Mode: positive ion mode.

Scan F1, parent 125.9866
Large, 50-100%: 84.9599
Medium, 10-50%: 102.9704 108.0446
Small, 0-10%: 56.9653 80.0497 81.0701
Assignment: Reads as calcium adduct ion (CaC3H4NO2+). (p = 0.65). Observed at 64 s.

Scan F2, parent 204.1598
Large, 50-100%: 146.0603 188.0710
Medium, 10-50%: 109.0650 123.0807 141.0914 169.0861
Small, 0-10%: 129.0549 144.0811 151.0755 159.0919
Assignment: Tentative composition C10H22NO3+. The call may need more than this one scan. Much of the strong signal is not assigned to this ion. Observed at 75 s.

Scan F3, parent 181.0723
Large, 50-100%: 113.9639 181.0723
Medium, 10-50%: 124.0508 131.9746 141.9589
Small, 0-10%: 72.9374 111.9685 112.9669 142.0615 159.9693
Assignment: Ion formula C7H9N4O2+; adduct and structure open. Observed at 66 s.

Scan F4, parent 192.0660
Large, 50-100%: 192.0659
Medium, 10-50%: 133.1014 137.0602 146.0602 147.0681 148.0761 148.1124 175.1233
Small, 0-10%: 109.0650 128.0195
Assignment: Tentative composition C10H10NO3+. Possibly formed in the source. Observed at 65 s.

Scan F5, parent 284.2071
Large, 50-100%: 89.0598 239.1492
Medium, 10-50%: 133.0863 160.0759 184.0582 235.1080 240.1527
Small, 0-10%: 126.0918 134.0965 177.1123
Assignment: Tentatively 3,6,9,12,15-Pentaoxaheptadecan-1-ol, CCOCCOCCOCCOCCOCCO (C12H26O6, [M+NH4]+). Class: Organooxygen compounds. (p = 0.51). Observed at 63 s.
Fragment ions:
- 239.1492 = C10H23O6+
- 133.0863 = C6H13O3+
- 89.0598 = C4H9O2+
Ranked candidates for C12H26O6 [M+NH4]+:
- 3,6,9,12,15-Pentaoxaheptadecan-1-ol, CCOCCOCCOCCOCCOCCO: 51%
- not listed: 49%

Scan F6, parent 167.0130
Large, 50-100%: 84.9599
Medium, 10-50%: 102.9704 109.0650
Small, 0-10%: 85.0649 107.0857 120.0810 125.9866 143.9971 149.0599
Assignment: Reads as calcium adduct ion (CaC5H7N2O2+). (p = 0.54). Observed at 76 s.

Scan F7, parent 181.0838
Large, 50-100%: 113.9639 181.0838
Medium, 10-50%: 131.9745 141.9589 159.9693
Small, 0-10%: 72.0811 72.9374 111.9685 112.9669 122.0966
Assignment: Ion formula C8H14NaO3+; adduct and structure open. This ion alone may not settle the call. Much of the strong signal is not assigned to this ion. Observed at 74 s.

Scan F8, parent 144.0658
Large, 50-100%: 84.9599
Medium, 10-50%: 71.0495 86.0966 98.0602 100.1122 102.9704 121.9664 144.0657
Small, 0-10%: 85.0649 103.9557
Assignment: Ion formula C6H10NO3+; adduct and structure open. This ion alone may not settle the call. Much of the strong signal is not assigned to this ion. Observed at 74 s.

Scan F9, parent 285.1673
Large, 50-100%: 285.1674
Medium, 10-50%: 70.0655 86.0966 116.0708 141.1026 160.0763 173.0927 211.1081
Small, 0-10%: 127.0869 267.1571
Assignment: Precursor loses H2O to 267.1571. Formula candidates: C11H21N6O3+ 0.88. If right, neutral C11H20N6O3, [M+H]+. If C11H21N6O3+: fragments: 267.1571 C11H19N6O2+, 173.0927 C7H13N2O3+, 141.1026 C7H13N2O+, 127.0869 C6H11N2O+, 116.0708 C5H10NO2+, 86.0966 C5H12N+, 70.0655 C4H8N+. Observed at 71 s.

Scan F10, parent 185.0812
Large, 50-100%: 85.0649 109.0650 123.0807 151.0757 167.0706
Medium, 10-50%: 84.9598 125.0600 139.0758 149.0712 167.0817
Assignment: Ion C9H13O4+, likely [M+H]+ of C9H12O4; structure open. (p = 0.78). Observed at 75 s.
Fragment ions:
- 167.0706 = C9H11O3+
- 139.0758 = C8H11O2+
- 125.0600 = C7H9O2+
- 123.0807 = C8H11O+
- 109.0650 = C7H9O+
- 85.0649 = C5H9O+

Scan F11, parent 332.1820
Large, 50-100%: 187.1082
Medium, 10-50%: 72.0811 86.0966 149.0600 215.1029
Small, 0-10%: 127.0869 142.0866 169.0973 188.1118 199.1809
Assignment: [M+H]+ of C14H25N3O6; a weak lead is Asp-Val-Val, CC(C)C(NC(=O)C(NC(=O)C(N)CC(=O)O)C(C)C)C(=O)O or something close to it. Class: Polypeptides. (p = 0.63). Observed at 64 s.
Fragment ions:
- 215.1029 = C9H15N2O4+
- 199.1809 = C11H23N2O+
- 187.1082 = C8H15N2O3+
- 169.0973 = C8H13N2O2+
- 149.0600 = C9H9O2+
- 142.0866 = C7H12NO2+
- 127.0869 = C6H11N2O+
- 86.0966 = C5H12N+
- 72.0811 = C4H10N+
Ranked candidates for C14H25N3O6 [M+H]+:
- Asp-Val-Val, CC(C)C(NC(=O)C(NC(=O)C(N)CC(=O)O)C(C)C)C(=O)O: 63%
- not listed: 37%

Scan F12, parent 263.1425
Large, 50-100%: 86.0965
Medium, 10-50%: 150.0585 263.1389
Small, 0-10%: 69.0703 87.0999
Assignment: Ion C11H23N2O3S+, likely [M+H]+ of C11H22N2O3S; structure open. Class: Carboxylic acids and derivatives. (p = 0.88). Observed at 70 s.
Fragment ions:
- 150.0585 = C5H12NO2S+
- 86.0965 = C5H12N+
- 69.0703 = C5H9+
Ranked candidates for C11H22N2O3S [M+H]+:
- Leu-met, CSCCC(NC(=O)C(N)CC(C)C)C(=O)O: 17%
- H-Ile-Met-OH, CCC(C)C(N)C(=O)NC(CCSC)C(=O)O: 7%
- not listed: 76%

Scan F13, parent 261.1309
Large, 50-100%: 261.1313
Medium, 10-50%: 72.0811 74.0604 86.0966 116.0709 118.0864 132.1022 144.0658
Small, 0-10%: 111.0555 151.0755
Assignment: Fragments with one fitting formula: 132.1022 C6H14NO2+, 118.0864 C5H12NO2+, 116.0709 C5H10NO2+, 111.0555 C5H7N2O+, 86.0966 C5H12N+, 74.0604 C3H8NO+, 72.0811 C4H10N+. Formula candidates: C8H17N6O4+ 0.34. Observed at 63 s.

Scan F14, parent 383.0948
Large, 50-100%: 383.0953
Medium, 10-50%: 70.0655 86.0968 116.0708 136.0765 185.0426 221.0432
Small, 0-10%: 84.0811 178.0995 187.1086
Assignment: Precursor loses C6H10O5 to 221.0432. Fragments with one fitting formula: 116.0708 C5H10NO2+, 86.0968 C5H12N+, 84.0811 C5H10N+, 70.0655 C4H8N+. Observed at 63 s.

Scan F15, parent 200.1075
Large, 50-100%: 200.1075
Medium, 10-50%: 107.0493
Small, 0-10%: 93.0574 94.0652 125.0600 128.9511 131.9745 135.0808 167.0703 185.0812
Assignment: Ion C13H14NO+, likely [M+H]+ of C13H13NO; structure open. (p = 0.88). Observed at 74 s.
Fragment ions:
- 200.1075 = C13H14NO+ (precursor)
- 135.0808 = C9H11O+
- 107.0493 = C7H7O+
- 94.0652 = C6H8N+
- 93.0574 = C6H7N+•
Ranked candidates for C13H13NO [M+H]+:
- 4-(2-pyridin-2-ylethyl)phenol, Oc1ccc(CCc2ccccn2)cc1: 11%
- not listed: 89%

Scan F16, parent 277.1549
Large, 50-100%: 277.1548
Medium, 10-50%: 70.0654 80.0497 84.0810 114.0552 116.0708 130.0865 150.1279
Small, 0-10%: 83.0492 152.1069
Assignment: Tentatively O=C(O)C1CCCN1C(=O)CCCC[n+]1ccccc1 (C15H21N2O3, [M]+). Class: Carboxylic acids and derivatives. (p = 0.65). Observed at 70 s.
Fragment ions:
- 277.1548 = C15H21N2O3+ (precursor)
- 152.1069 = C9H14NO+
- 150.1279 = C10H16N+
- 130.0865 = C6H12NO2+
- 116.0708 = C5H10NO2+
- 114.0552 = C5H8NO2+
- 84.0810 = C5H10N+
- 83.0492 = C5H7O+
- 80.0497 = C5H6N+
- 70.0654 = C4H8N+
Ranked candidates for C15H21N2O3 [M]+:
- O=C(O)C1CCCN1C(=O)CCCC[n+]1ccccc1: 65%
- not listed: 35%

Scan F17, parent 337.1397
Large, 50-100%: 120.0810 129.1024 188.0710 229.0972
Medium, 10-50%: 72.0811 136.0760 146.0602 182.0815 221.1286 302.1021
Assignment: Ion C16H21N2O6+, likely [M+H]+ of C16H20N2O6; structure open. This scan alone may not settle the call. (p = 0.92). Observed at 71 s.
Fragment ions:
- 302.1021 = C16H16NO5+
- 229.0972 = C13H13N2O2+
- 221.1286 = C12H17N2O2+
- 188.0710 = C11H10NO2+
- 182.0815 = C9H12NO3+
- 146.0602 = C9H8NO+
- 136.0760 = C8H10NO+
- 129.1024 = C6H13N2O+
- 120.0810 = C8H10N+
- 72.0811 = C4H10N+
Ranked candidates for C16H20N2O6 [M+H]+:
- NC(Cc1cn(C2OCC(O)C(O)C2O)c2ccccc12)C(=O)O: 8%
- NC(Cc1c(C2OCC(O)C(O)C2O)[nH]c2ccccc12)C(=O)O: 7%
- NC(Cc1cn(C2OC(CO)C(O)C2O)c2ccccc12)C(=O)O (in silico): 5%
- O=C(O)C1Cc2c([nH]c3ccccc23)C(C(O)C(O)C(O)CO)N1: 5%
- not listed: 75%

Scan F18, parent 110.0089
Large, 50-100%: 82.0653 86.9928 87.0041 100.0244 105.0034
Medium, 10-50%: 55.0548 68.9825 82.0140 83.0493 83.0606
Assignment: Reads as magnesium adduct ion (MgC3H4NO2+). (p = 0.79). Observed at 79 s.

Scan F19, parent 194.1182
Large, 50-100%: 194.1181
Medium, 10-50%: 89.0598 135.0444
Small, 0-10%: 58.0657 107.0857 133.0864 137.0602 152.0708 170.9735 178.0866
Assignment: Ion C11H16NO2+, likely [M+H]+ of C11H15NO2; structure open. This scan alone may not settle the call. (p = 0.79). Observed at 81 s.
Fragment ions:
- 194.1181 = C11H16NO2+ (precursor)
- 178.0866 = C10H12NO2+
- 152.0708 = C8H10NO2+
- 137.0602 = C8H9O2+
- 135.0444 = C8H7O2+
- 107.0857 = C8H11+
- 58.0657 = C3H8N+
Ranked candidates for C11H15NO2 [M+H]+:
- 3,4-Methylenedioxy-N-methylamphetamine (MDMA), CNC(C)Cc1ccc2c(c1)OCO2: 12%
- not listed: 88%

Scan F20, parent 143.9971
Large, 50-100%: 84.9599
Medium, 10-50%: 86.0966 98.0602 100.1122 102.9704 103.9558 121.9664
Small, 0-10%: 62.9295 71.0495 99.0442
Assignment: No confident match or formula. Observed at 77 s.

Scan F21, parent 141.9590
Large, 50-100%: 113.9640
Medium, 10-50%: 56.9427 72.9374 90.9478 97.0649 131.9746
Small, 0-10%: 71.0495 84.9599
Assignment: Reads as iron adduct ion (FeC3H4NO2+). (p = 0.97). Observed at 80 s.

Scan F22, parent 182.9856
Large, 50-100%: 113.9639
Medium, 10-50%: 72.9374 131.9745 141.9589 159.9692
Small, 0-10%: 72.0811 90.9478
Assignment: Likely inorganic or metal-containing ion. (p = 0.80). Observed at 73 s.

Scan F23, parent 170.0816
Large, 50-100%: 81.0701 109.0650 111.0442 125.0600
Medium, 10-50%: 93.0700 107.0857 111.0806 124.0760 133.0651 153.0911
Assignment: Tentative composition C8H12NO3+. (p = 0.81). Observed at 79 s.
Fragment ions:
- 125.0600 = C7H9O2+
- 124.0760 = C7H10NO+
- 111.0806 = C7H11O+
- 111.0442 = C6H7O2+
- 109.0650 = C7H9O+
- 93.0700 = C7H9+
- 81.0701 = C6H9+

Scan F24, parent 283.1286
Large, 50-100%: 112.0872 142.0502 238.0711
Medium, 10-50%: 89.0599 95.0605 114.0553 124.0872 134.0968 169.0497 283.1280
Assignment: Tentative composition C13H19N2O5+. This scan alone may not settle the call. (p = 0.87). Observed at 67 s.
Fragment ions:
- 283.1280 = C13H19N2O5+ (precursor)
- 238.0711 = C11H12NO5+
- 169.0497 = C8H9O4+
- 142.0502 = C6H8NO3+
- 134.0968 = C9H12N+
- 114.0553 = C5H8NO2+
- 95.0605 = C5H7N2+
- 89.0599 = C4H9O2+

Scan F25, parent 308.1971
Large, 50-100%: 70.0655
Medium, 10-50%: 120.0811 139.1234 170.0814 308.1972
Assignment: Tentative composition C16H26N3O3+. (p = 0.66). Observed at 80 s.
Fragment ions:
- 308.1972 = C16H26N3O3+ (precursor)
- 170.0814 = C8H12NO3+
- 139.1234 = C8H15N2+
- 120.0811 = C8H10N+
- 70.0655 = C4H8N+

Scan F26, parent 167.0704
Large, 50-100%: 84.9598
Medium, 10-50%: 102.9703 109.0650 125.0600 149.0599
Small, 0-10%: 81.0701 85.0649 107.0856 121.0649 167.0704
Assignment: Ion C9H11O3+, likely [M+H]+ of C9H10O3; structure open. Much of the strong signal is not assigned to this ion. Observed at 69 s.

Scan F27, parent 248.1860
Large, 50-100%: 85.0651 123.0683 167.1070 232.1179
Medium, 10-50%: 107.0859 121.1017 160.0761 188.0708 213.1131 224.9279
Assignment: Tentative composition C12H26NO4+. (p = 0.81). Observed at 68 s.
Fragment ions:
- 167.1070 = C10H15O2+
- 123.0683 = C7H9NO+•
- 121.1017 = C9H13+
- 107.0859 = C8H11+
- 85.0651 = C5H9O+

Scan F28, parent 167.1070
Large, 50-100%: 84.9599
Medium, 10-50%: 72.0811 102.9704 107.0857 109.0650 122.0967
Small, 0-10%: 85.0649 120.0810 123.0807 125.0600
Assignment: Ion C10H15O2+, likely [M+H]+ of C10H14O2; structure open. Much of the strong signal is not assigned to this ion. Observed at 67 s.

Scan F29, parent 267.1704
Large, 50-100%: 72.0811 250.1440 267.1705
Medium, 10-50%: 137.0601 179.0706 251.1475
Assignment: Likely COc1cc(CCC(=O)NCCCCN)ccc1O (C14H22N2O3, [M+H]+). Class: Phenols. (p = 0.77). Observed at 62 s.
Fragment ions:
- 267.1705 = C14H23N2O3+ (precursor)
- 250.1440 = C14H20NO3+
- 179.0706 = C10H11O3+ (*C(=O)CCc1ccc(O)c(OC)c1)
- 137.0601 = C8H9O2+ (*Cc1ccc(O)c(OC)c1)
- 72.0811 = C4H10N+ (*CCCCN)
Ranked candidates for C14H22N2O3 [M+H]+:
- COc1cc(CCC(=O)NCCCCN)ccc1O: 77%
- not listed: 23%

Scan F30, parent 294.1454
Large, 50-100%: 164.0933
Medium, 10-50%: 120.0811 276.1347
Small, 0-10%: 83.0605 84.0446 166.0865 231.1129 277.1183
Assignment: Ion formula C14H20N3O4+; adduct and structure open. Observed at 63 s.

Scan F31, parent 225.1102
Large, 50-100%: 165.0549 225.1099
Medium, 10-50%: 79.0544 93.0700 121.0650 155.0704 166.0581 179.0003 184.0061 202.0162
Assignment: Ion C10H18NaO4+, likely [M+Na]+ of C10H18O4; structure open. Observed at 77 s.

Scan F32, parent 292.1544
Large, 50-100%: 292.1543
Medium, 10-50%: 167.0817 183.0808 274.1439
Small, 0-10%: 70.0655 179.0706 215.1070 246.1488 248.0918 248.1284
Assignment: Ion formula C16H22NO4+; adduct and structure open. (p = 0.96). Observed at 77 s.
Fragment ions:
- 292.1543 = C16H22NO4+ (precursor)
- 274.1439 = C16H20NO3+
- 248.1284 = C14H18NO3+
- 248.0918 = C13H14NO4+
- 246.1488 = C15H20NO2+
- 215.1070 = C14H15O2+
- 183.0808 = C13H11O+
- 179.0706 = C10H11O3+
- 70.0655 = C4H8N+

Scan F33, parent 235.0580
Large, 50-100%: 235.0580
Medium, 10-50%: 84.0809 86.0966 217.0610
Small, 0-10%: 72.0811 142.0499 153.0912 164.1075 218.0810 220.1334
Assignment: Fragments with one fitting formula: 142.0499 C6H8NO3+, 86.0966 C5H12N+, 84.0809 C5H10N+, 72.0811 C4H10N+. Observed at 61 s.

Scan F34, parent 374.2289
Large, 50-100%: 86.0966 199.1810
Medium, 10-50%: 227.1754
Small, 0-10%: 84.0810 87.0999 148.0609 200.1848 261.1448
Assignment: [M+H]+ of C17H31N3O6; a weak lead is Ile-Ile-Glu, CCC(C)C(N)C(=O)NC(C(=O)NC(CCC(=O)O)C(=O)O)C(C)CC or something close to it. (p = 0.51). Observed at 77 s.
Fragment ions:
- 261.1448 = C11H21N2O5+
- 227.1754 = C12H23N2O2+
- 199.1810 = C11H23N2O+
- 148.0609 = C5H10NO4+
- 86.0966 = C5H12N+
- 84.0810 = C5H10N+
Ranked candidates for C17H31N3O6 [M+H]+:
- Ile-Ile-Glu, CCC(C)C(N)C(=O)NC(C(=O)NC(CCC(=O)O)C(=O)O)C(C)CC: 16%
- Leu-Leu-Glu, CC(C)CC(N)C(=O)NC(CC(C)C)C(=O)NC(CCC(=O)O)C(=O)O: 10%
- Ile-Leu-Glu, CCC(C)C(N)C(=O)NC(CC(C)C)C(=O)NC(CCC(=O)O)C(=O)O: 7%
- Leu-Ile-Glu, CCC(C)C(NC(=O)C(N)CC(C)C)C(=O)NC(CCC(=O)O)C(=O)O: 5%
- not listed: 62%

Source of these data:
Organism or sample type: Homo sapiens
Mass spectrometer: Q Exactive
Study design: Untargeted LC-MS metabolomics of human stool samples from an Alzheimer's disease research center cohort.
Material: stool
Project: U19 Stanford ADRC Samples
